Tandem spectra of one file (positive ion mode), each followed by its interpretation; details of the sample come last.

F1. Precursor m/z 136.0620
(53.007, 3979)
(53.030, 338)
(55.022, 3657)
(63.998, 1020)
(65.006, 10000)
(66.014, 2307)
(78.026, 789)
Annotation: Tentative composition C5H6N5+. This scan alone may not settle the call. Much of the strong signal is not assigned to this ion. Retention 0.5 min.

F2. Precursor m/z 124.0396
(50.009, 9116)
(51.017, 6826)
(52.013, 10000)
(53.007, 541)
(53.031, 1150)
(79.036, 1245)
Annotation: The ion is C6H6NO2+. This scan alone may not settle the call. Much of the strong signal is not assigned to this ion. Retention 0.5 min.

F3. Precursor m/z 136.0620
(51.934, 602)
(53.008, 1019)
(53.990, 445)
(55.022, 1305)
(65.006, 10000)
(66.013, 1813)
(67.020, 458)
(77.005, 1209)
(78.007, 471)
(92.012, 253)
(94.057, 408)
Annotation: Tentative composition C5H6N5+. This scan alone may not settle the call. Much of the strong signal is not assigned to this ion. Retention 0.5 min.

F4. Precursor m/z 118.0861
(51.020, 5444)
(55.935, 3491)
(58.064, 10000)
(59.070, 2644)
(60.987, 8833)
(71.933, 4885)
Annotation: The ion is C5H12NO2+. This scan alone may not settle the call. Much of the strong signal is not assigned to this ion. Retention 0.2 min.

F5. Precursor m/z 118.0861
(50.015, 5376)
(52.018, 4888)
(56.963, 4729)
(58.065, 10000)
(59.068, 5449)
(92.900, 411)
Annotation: Tentative composition C5H12NO2+. Likely class: Carboxylic acids and derivatives. Retention 0.2 min.
Fragment ions: m/z 52.018 C3H2N+ loss of C2H10O2; m/z 58.065 C3H8N+ loss of C2H4O2

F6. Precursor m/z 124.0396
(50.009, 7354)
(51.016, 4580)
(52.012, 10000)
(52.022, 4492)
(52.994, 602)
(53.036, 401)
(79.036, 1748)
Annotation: The ion is C6H6NO2+. This scan alone may not settle the call. Much of the strong signal is not assigned to this ion. Retention 0.5 min.

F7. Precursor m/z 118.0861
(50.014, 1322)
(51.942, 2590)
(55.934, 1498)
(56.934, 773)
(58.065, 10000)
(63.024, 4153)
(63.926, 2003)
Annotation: The ion is C5H12NO2+. This scan alone may not settle the call. Retention 0.4 min.
Fragment ions: m/z 58.065 C3H8N+ loss of C2H4O2

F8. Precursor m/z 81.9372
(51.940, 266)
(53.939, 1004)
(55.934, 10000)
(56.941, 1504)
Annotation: Reads as inorganic or metal-containing ion. Retention 0.2 min.

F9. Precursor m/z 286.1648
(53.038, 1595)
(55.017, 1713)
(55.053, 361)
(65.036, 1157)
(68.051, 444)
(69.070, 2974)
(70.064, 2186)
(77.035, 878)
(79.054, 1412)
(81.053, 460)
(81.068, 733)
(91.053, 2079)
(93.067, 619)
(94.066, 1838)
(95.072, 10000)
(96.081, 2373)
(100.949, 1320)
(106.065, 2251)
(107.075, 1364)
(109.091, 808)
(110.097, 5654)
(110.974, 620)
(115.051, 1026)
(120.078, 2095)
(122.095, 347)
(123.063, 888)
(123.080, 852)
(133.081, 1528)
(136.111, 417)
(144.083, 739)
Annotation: By mass alone: 110.097 C7H12N+, 96.081 C6H10N+, 94.066 C6H8N+, 79.054 C6H7+, 70.064 C4H8N+, 69.070 C5H9+, 55.017 C3H3O+. Retention 0.4 min.

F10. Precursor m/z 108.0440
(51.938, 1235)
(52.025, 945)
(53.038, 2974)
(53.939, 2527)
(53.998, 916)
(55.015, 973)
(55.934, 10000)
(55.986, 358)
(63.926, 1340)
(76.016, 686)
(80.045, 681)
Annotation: Tentative composition C6H6NO+. Much of the strong signal is not assigned to this ion. Retention 0.5 min.

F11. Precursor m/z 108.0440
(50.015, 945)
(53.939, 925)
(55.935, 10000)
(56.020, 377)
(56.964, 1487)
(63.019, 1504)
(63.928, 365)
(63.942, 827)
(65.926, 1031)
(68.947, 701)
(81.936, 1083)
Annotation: The ion is C6H6NO+. This scan alone may not settle the call. Much of the strong signal is not assigned to this ion. Retention 0.4 min.

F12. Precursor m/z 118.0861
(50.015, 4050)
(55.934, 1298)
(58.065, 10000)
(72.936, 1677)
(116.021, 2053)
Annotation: Tentative composition C5H12NO2+. Retention 0.2 min.
Fragment ions: m/z 58.065 C3H8N+ loss of C2H4O2

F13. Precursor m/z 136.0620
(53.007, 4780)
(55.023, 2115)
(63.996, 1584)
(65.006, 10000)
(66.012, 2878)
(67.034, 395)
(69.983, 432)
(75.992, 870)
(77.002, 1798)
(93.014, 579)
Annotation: Tentative composition C5H6N5+. This scan alone may not settle the call. Much of the strong signal is not assigned to this ion. Retention 0.5 min.

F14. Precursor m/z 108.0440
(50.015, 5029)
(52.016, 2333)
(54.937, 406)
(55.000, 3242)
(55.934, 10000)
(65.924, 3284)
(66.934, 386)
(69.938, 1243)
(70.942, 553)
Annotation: The ion is C6H6NO+. This scan alone may not settle the call. Much of the strong signal is not assigned to this ion. Retention 0.4 min.

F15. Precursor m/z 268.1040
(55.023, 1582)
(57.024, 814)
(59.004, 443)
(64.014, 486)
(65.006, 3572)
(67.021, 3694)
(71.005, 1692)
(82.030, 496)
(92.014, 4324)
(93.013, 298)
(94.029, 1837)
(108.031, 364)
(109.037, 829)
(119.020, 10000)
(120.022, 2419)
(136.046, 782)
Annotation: Likely Adenosine, Nc1ncnc2c1ncn2C1OC(CO)C(O)C1O (C10H13N5O4, [M+H]+). Likely class: Purine nucleosides. This scan alone may not settle the call. Retention 0.5 min.
Ranked candidates for C10H13N5O4 [M+H]+: Adenosine, Nc1ncnc2c1ncn2C1OC(CO)C(O)C1O (0.75); not listed (0.25)
Fragment ions: m/z 94.029 C5H4NO+ loss of C5H10N4O3

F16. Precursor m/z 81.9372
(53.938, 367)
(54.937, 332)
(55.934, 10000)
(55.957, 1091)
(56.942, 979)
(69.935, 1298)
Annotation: Reads as inorganic or metal-containing ion. Retention 0.2 min.

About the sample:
Source: Antarctic bacteria
Acquired on: Agilent QTOF
Preparation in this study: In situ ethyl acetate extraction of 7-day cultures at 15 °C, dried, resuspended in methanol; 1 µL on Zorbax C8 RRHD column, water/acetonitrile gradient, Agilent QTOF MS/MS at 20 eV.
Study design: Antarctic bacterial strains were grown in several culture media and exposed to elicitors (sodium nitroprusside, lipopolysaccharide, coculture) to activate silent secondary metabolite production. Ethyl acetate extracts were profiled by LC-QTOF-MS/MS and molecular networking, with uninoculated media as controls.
Sample: medium: IMA
Data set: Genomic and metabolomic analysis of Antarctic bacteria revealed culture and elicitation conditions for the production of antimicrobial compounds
Tags: Metabolome, Antarctic, Bacteria
